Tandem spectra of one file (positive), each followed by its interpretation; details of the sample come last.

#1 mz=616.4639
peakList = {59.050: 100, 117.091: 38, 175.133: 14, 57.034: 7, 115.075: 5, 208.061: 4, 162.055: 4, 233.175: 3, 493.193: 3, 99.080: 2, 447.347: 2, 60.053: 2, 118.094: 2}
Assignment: [M+NH4]+ of C30H62O11, probably PPG (10), CC(O)COC(C)COC(C)COC(C)COC(C)COC(C)COC(C)COC(C)COC(C)COC(C)CO. Class: Organooxygen compounds. RT 277 s.
Peak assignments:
m/z 175.133 C9H19O3+
m/z 117.091 C6H13O2+
m/z 115.075 C6H11O2+
m/z 59.050 C3H7O+
m/z 57.034 C3H5O+
Possible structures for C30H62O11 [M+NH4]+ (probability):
PPG (10), CC(O)COC(C)COC(C)COC(C)COC(C)COC(C)COC(C)COC(C)COC(C)COC(C)CO (0.81)
CC(O)COC(C)COC(C)COC(C)COC(C)COCC(C)OCC(C)OCC(C)OCC(C)OCC(C)O (0.06)
other (0.13)

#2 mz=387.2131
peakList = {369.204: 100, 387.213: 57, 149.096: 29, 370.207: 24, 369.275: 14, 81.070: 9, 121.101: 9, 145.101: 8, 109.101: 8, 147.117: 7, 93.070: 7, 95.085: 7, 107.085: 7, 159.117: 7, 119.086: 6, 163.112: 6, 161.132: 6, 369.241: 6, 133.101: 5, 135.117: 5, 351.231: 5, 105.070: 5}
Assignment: Ion formula probably C21H32NaO5+. RT 278 s.
Peak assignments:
m/z 387.213 C21H32NaO5+ (precursor)
m/z 369.204 C21H30NaO4+
m/z 163.112 C11H15O+
m/z 161.132 C12H17+
m/z 159.117 C12H15+
m/z 149.096 C10H13O+
m/z 147.117 C11H15+
m/z 145.101 C11H13+
m/z 135.117 C10H15+
m/z 133.101 C10H13+
m/z 121.101 C9H13+
m/z 119.086 C9H11+
m/z 109.101 C8H13+
m/z 107.085 C8H11+
m/z 105.070 C8H9+
m/z 95.085 C7H11+
m/z 93.070 C7H9+
m/z 81.070 C6H9+

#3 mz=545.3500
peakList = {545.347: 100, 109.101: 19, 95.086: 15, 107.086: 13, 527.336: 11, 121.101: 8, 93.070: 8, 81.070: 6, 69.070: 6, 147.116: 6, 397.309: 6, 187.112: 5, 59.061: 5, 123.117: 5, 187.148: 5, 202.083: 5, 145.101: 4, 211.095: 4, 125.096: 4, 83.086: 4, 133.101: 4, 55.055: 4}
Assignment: Tentative formulas, best first: C32H49O7+ (92% of fragment height). Assuming C32H49O7+: assigned ions: 527.336 C32H47O6+, 397.309 C27H41O2+, 187.148 C14H19+, 187.112 C13H15O+, 147.116 C11H15+, 145.101 C11H13+, 133.101 C10H13+, 125.096 C8H13O+, 123.117 C9H15+, 121.101 C9H13+, 109.101 C8H13+, 107.086 C8H11+, 95.086 C7H11+, 93.070 C7H9+, 83.086 C6H11+, 81.070 C6H9+, 69.070 C5H9+, 55.055 C4H7+. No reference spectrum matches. RT 279 s.

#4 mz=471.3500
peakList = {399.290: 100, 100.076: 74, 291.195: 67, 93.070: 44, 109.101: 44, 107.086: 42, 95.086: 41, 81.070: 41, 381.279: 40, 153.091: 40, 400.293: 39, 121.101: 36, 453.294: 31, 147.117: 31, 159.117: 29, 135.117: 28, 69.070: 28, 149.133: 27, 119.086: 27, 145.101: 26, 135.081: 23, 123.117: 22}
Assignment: Ion formula probably C30H47O4+. Another ion of the same compound would help confirm this. RT 279 s.
Peak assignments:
m/z 399.290 C26H39O3+
m/z 381.279 C26H37O2+
m/z 291.195 C18H27O3+
m/z 159.117 C12H15+
m/z 153.091 C9H13O2+
m/z 149.133 C11H17+
m/z 147.117 C11H15+
m/z 145.101 C11H13+
m/z 135.117 C10H15+
m/z 135.081 C9H11O+
m/z 123.117 C9H15+
m/z 121.101 C9H13+
m/z 119.086 C9H11+
m/z 109.101 C8H13+
m/z 107.086 C8H11+
m/z 95.086 C7H11+
m/z 93.070 C7H9+
m/z 81.070 C6H9+
m/z 69.070 C5H9+

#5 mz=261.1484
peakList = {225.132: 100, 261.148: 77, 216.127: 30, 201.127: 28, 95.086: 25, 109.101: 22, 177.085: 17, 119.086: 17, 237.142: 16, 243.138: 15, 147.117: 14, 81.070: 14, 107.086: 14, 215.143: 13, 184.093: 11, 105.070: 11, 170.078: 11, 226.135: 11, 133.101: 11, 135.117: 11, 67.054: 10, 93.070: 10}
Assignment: Likely formula C16H20O3 ([M+H]+, ion C16H21O3+). RT 281 s.

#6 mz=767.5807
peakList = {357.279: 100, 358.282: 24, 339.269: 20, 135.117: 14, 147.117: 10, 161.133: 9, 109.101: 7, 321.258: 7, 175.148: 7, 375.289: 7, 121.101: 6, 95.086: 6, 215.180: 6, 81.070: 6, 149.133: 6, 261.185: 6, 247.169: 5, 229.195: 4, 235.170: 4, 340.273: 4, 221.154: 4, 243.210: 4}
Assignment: Tentatively CC(CCC(=O)OC1CCC2(C)C(CCC3C2CC(O)C2(C)C(C(C)CCC(=O)O)CCC32)C1)C1CCC2C3CCC4CC(O)CCC4(C)C3CC(O)C12C or a related isomer (C48H78O7, [M+H]+). Class: Steroids and steroid derivatives. RT 281 s.
Peak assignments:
m/z 375.289 C24H39O3+
m/z 357.279 C24H37O2+
m/z 339.269 C24H35O+
m/z 321.258 C24H33+
m/z 261.185 C17H25O2+
m/z 247.169 C16H23O2+
m/z 243.210 C18H27+
m/z 235.170 C15H23O2+
m/z 229.195 C17H25+
m/z 221.154 C14H21O2+
m/z 215.180 C16H23+
m/z 175.148 C13H19+
m/z 161.133 C12H17+
m/z 149.133 C11H17+
m/z 147.117 C11H15+
m/z 135.117 C10H15+
m/z 121.101 C9H13+
m/z 109.101 C8H13+
m/z 95.086 C7H11+
m/z 81.070 C6H9+

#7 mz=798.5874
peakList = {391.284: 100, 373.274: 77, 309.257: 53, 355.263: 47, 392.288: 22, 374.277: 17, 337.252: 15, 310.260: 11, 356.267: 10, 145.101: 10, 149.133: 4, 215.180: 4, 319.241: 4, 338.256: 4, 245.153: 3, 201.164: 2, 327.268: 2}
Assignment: [2M+NH4]+ of C24H38O4; probably 12-Ketolithocholic acid, CC(CCC(=O)O)C1CCC2C3CCC4CC(O)CCC4(C)C3CC(=O)C12C or a near isomer. Class: Steroids and steroid derivatives. Another ion of the same compound would help confirm this. RT 284 s.
Peak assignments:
m/z 391.284 C24H39O4+
m/z 373.274 C24H37O3+
m/z 355.263 C24H35O2+
m/z 337.252 C24H33O+
m/z 309.257 C23H33+
m/z 215.180 C16H23+
m/z 149.133 C11H17+
m/z 145.101 C11H13+

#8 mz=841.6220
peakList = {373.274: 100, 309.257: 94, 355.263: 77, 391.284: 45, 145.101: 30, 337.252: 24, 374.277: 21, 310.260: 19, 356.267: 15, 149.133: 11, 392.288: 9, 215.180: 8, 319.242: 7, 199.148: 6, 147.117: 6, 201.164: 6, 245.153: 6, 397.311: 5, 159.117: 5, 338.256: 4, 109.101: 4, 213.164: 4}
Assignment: Fragments with one fitting formula: 149.133 C11H17+, 147.117 C11H15+, 145.101 C11H13+. No confident formula. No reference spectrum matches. RT 284 s.

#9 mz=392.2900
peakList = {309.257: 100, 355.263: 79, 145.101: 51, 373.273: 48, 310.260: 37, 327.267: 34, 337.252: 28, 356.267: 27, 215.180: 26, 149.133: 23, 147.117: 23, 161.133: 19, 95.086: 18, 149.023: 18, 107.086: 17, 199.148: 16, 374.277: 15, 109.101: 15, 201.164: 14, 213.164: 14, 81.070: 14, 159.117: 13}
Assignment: [M+H]+ of C24H38O4; probably 12-Ketolithocholic acid, CC(CCC(=O)O)C1CCC2C3CCC4CC(O)CCC4(C)C3CC(=O)C12C or a near isomer. Class: Steroids and steroid derivatives. The selected precursor is its M+1 isotope peak. RT 287 s.

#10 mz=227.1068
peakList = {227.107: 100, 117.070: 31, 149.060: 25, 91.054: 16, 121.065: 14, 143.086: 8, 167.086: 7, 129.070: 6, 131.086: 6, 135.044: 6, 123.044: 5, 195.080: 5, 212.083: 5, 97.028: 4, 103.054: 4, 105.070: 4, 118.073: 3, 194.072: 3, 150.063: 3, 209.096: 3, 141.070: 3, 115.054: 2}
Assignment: [M+H]+ of C15H14O2; best candidate, uncertain: Pinosylvin methyl ether, COc1cc(O)cc(C=Cc2ccccc2)c1. Class: Stilbenes. RT 288 s.
Peak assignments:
m/z 227.107 C15H15O2+ (precursor)
m/z 212.083 C14H12O2+•
m/z 209.096 C15H13O+
m/z 195.080 C14H11O+
m/z 194.072 C14H10O+•
m/z 167.086 C13H11+
m/z 149.060 C9H9O2+
m/z 143.086 C11H11+
m/z 141.070 C11H9+
m/z 135.044 C8H7O2+
m/z 131.086 C10H11+
m/z 129.070 C10H9+
m/z 123.044 C7H7O2+
m/z 121.065 C8H9O+
m/z 117.070 C9H9+
m/z 115.054 C9H7+
m/z 105.070 C8H9+
m/z 103.054 C8H7+
m/z 97.028 C5H5O2+
m/z 91.054 C7H7+
Possible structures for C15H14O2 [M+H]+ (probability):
Pinosylvin methyl ether, COc1cc(O)cc(C=Cc2ccccc2)c1 (0.65)
C=C1C(OC)=CC(=O)C1C=Cc1ccccc1 (0.04)
5-methoxy-2-[(E)-2-phenylethenyl]phenol, COc1ccc(C=Cc2ccccc2)c(O)c1 (0.03)
other (0.28)

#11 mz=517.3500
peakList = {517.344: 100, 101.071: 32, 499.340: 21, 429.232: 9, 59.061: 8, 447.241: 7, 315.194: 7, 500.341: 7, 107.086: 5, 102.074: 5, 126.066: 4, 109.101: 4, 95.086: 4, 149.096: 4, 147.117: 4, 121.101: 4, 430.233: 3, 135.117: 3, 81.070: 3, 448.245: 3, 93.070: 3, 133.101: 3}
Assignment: Losses from the precursor: H2O to 499.340. Fragments with one fitting formula: 147.117 C11H15+, 135.117 C10H15+, 133.101 C10H13+, 121.101 C9H13+, 109.101 C8H13+, 107.086 C8H11+, 101.071 C4H9N2O+, 95.086 C7H11+, 93.070 C7H9+, 81.070 C6H9+, 59.061 C2H7N2+. Tentative formulas, best first: C27H45N6O4+ (75% of fragment height). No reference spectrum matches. RT 290 s.

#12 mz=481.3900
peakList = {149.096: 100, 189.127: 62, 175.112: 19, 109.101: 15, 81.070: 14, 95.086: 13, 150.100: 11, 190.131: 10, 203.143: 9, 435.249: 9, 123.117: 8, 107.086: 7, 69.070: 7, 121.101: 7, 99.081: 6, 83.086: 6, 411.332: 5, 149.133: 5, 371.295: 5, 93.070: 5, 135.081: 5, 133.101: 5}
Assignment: Ion formula probably C29H53O5+. Another ion of the same compound would help confirm this. RT 291 s.
Peak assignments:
m/z 203.143 C14H19O+
m/z 189.127 C13H17O+
m/z 175.112 C12H15O+
m/z 149.133 C11H17+
m/z 149.096 C10H13O+
m/z 135.081 C9H11O+
m/z 133.101 C10H13+
m/z 123.117 C9H15+
m/z 121.101 C9H13+
m/z 109.101 C8H13+
m/z 107.086 C8H11+
m/z 99.081 C6H11O+
m/z 95.086 C7H11+
m/z 93.070 C7H9+
m/z 83.086 C6H11+
m/z 81.070 C6H9+
m/z 69.070 C5H9+

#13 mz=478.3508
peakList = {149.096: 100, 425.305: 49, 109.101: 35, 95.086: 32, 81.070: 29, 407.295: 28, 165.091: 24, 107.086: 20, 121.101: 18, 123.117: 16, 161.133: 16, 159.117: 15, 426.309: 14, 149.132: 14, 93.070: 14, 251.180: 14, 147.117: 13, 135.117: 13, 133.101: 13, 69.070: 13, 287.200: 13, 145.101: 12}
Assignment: Likely formula C28H44O5 ([M+NH4]+, ion C28H48NO5+). RT 292 s.
Peak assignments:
m/z 425.305 C28H41O3+
m/z 407.295 C28H39O2+
m/z 287.200 C19H27O2+
m/z 251.180 C19H23+
m/z 165.091 C10H13O2+
m/z 161.133 C12H17+
m/z 159.117 C12H15+
m/z 149.132 C11H17+
m/z 149.096 C10H13O+
m/z 147.117 C11H15+
m/z 145.101 C11H13+
m/z 135.117 C10H15+
m/z 133.101 C10H13+
m/z 123.117 C9H15+
m/z 121.101 C9H13+
m/z 109.101 C8H13+
m/z 107.086 C8H11+
m/z 95.086 C7H11+
m/z 93.070 C7H9+
m/z 81.070 C6H9+
m/z 69.070 C5H9+

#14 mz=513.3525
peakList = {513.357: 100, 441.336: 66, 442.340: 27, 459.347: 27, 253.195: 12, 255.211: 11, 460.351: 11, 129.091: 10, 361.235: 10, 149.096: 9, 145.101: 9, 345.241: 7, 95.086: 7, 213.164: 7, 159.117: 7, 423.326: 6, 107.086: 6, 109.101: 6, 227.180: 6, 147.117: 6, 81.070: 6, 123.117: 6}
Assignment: Fragments with one fitting formula: 159.117 C12H15+, 147.117 C11H15+, 145.101 C11H13+, 123.117 C9H15+, 109.101 C8H13+, 107.086 C8H11+, 95.086 C7H11+, 81.070 C6H9+. No confident formula. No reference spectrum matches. RT 293 s.

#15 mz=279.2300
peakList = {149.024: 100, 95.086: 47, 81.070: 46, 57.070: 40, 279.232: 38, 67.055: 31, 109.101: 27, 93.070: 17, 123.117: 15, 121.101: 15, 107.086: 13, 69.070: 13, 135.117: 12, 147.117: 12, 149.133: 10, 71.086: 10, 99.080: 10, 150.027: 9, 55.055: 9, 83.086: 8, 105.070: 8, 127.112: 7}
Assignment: Ion formula C18H31O2+; adduct and structure open. RT 294 s.
Peak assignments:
m/z 279.232 C18H31O2+ (precursor)
m/z 149.133 C11H17+
m/z 147.117 C11H15+
m/z 135.117 C10H15+
m/z 127.112 C8H15O+
m/z 123.117 C9H15+
m/z 121.101 C9H13+
m/z 109.101 C8H13+
m/z 107.086 C8H11+
m/z 105.070 C8H9+
m/z 99.080 C6H11O+
m/z 95.086 C7H11+
m/z 93.070 C7H9+
m/z 83.086 C6H11+
m/z 81.070 C6H9+
m/z 71.086 C5H11+
m/z 69.070 C5H9+
m/z 67.055 C5H7+
m/z 57.070 C4H9+
m/z 55.055 C4H7+

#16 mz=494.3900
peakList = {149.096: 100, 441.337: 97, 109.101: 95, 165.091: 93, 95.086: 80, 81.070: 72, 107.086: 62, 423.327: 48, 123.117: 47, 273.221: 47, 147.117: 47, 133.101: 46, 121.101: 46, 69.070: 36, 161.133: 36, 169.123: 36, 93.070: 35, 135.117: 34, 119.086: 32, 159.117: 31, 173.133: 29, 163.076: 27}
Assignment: Fragments with one fitting formula: 173.133 C13H17+, 169.123 C10H17O2+, 161.133 C12H17+, 159.117 C12H15+, 147.117 C11H15+, 135.117 C10H15+, 133.101 C10H13+, 123.117 C9H15+, 121.101 C9H13+, 119.086 C9H11+, 109.101 C8H13+, 107.086 C8H11+, 95.086 C7H11+, 93.070 C7H9+, 81.070 C6H9+, 69.070 C5H9+. No confident formula. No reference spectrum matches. RT 294 s.

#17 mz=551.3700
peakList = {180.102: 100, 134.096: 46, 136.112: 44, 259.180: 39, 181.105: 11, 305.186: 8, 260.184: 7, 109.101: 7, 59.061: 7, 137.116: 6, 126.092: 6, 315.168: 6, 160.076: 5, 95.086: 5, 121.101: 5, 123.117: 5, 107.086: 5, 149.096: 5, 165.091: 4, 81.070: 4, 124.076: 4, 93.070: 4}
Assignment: Fragments with one fitting formula: 136.112 C9H14N+, 134.096 C9H12N+, 123.117 C9H15+, 121.101 C9H13+, 109.101 C8H13+, 95.086 C7H11+, 59.061 C2H7N2+. Tentative formulas, best first: C30H51N2O7+ (92% of fragment height). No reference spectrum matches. RT 295 s.

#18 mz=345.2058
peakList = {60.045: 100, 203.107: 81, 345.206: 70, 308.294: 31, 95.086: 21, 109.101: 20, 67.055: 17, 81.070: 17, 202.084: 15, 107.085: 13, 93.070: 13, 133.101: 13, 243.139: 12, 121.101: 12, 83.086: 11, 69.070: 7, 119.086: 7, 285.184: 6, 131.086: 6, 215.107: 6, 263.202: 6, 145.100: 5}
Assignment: Likely formula C21H28O4 ([M+H]+, ion C21H29O4+). Class: Prenol lipids. RT 296 s.
Peak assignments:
m/z 345.206 C21H29O4+ (precursor)
m/z 285.184 C19H25O2+
m/z 263.202 C17H27O2+
m/z 243.139 C16H19O2+
m/z 215.107 C14H15O2+
m/z 203.107 C13H15O2+
m/z 145.100 C11H13+
m/z 133.101 C10H13+
m/z 131.086 C10H11+
m/z 121.101 C9H13+
m/z 119.086 C9H11+
m/z 109.101 C8H13+
m/z 107.085 C8H11+
m/z 95.086 C7H11+
m/z 93.070 C7H9+
m/z 83.086 C6H11+
m/z 81.070 C6H9+
m/z 69.070 C5H9+
m/z 67.055 C5H7+

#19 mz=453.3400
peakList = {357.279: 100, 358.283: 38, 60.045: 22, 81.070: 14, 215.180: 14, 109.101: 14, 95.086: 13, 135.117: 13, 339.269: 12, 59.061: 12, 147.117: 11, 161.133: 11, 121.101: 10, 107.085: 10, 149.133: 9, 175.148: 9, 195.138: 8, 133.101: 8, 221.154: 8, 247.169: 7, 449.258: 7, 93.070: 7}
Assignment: Fragments with one fitting formula: 161.133 C12H17+, 149.133 C11H17+, 147.117 C11H15+, 135.117 C10H15+, 133.101 C10H13+, 121.101 C9H13+, 109.101 C8H13+, 107.085 C8H11+, 95.086 C7H11+, 93.070 C7H9+, 81.070 C6H9+, 60.045 C2H6NO+, 59.061 C2H7N2+. No confident formula. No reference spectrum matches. RT 296 s.

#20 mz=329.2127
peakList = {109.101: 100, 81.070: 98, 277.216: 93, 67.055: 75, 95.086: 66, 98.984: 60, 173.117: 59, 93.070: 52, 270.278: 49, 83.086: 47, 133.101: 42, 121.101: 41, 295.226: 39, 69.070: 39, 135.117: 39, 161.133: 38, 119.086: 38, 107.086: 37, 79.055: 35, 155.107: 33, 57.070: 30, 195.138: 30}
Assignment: Ion formula probably C21H29O3+. A better scan would help confirm this. RT 296 s.
Peak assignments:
m/z 195.138 C12H19O2+
m/z 173.117 C9H17O3+
m/z 161.133 C12H17+
m/z 155.107 C9H15O2+
m/z 135.117 C10H15+
m/z 133.101 C10H13+
m/z 121.101 C9H13+
m/z 119.086 C9H11+
m/z 109.101 C8H13+
m/z 107.086 C8H11+
m/z 95.086 C7H11+
m/z 93.070 C7H9+
m/z 83.086 C6H11+
m/z 81.070 C6H9+
m/z 79.055 C6H7+
m/z 69.070 C5H9+
m/z 67.055 C5H7+
m/z 57.070 C4H9+

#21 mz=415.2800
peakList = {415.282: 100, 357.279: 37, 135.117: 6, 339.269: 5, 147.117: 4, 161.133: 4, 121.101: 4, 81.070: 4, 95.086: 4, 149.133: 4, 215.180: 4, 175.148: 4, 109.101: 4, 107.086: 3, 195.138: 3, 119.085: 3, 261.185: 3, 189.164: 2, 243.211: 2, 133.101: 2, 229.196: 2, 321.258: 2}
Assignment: [M+Na]+ of C24H40O4; probably ChenoDeoxyCholic acid, CC(CCC(=O)O)C1CCC2C3C(O)CC4CC(O)CCC4(C)C3CCC12C or a near isomer. Class: Steroids and steroid derivatives. RT 297 s.
Peak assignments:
m/z 415.282 C24H40NaO4+ (precursor)
m/z 357.279 C24H37O2+
m/z 339.269 C24H35O+
m/z 321.258 C24H33+
m/z 261.185 C17H25O2+
m/z 243.211 C18H27+
m/z 229.196 C17H25+
m/z 215.180 C16H23+
m/z 195.138 C12H19O2+
m/z 189.164 C14H21+
m/z 175.148 C13H19+
m/z 161.133 C12H17+
m/z 149.133 C11H17+
m/z 147.117 C11H15+
m/z 135.117 C10H15+
m/z 133.101 C10H13+
m/z 121.101 C9H13+
m/z 119.085 C9H11+
m/z 109.101 C8H13+
m/z 107.086 C8H11+
m/z 95.086 C7H11+
m/z 81.070 C6H9+
Possible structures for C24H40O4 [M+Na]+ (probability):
Deoxycholic acid, CC(CCC(=O)O)C1CCC2C3CCC4CC(O)CCC4(C)C3CC(O)C12C (0.30)
CC(CCC(=O)O)C1CCC2C3CCC4CC(O)CCC4(C)C3C(O)CC12C (0.07)
ChenoDeoxyCholic acid, CC(CCC(=O)O)C1CCC2C3C(O)CC4CC(O)CCC4(C)C3CCC12C (0.07)
other (0.56)

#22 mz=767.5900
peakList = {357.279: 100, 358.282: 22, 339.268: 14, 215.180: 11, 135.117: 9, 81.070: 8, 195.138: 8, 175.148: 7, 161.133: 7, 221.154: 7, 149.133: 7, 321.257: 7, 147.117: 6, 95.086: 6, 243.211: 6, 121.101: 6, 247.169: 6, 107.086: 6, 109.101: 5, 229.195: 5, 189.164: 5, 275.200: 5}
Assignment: Fragments with one fitting formula: 161.133 C12H17+, 149.133 C11H17+, 147.117 C11H15+, 135.117 C10H15+, 121.101 C9H13+, 109.101 C8H13+, 107.086 C8H11+, 95.086 C7H11+, 81.070 C6H9+. No confident formula. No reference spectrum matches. RT 297 s.

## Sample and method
Organism or sample type: Rattus norvegicus
MS platform: Q Exactive
Preparation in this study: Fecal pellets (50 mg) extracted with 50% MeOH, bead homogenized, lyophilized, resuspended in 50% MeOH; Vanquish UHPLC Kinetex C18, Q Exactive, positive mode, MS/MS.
This injection: material: feces
Project: ONR RatStudy
Repository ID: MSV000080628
